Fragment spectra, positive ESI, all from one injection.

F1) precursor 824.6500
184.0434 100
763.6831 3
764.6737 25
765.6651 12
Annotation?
Best ion formula, uncertain: C48H91NO7P+. Retention time: 22.9 min.

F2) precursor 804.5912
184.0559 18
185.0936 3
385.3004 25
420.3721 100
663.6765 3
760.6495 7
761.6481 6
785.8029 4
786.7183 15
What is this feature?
The ion is C47H83NO7P+. Likely class: Glycerophospholipids. This scan alone may not settle the call. Retention time: 22.9 min.

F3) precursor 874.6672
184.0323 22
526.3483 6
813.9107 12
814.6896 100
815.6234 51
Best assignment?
Best ion formula, uncertain: C52H93NO7P+. This scan alone may not settle the call. Retention time: 22.9 min.

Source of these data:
MS platform: LTQ Velos ETD
Run type: pooled QC
Method: LC-MS/MS lipidomics positive mode
Study: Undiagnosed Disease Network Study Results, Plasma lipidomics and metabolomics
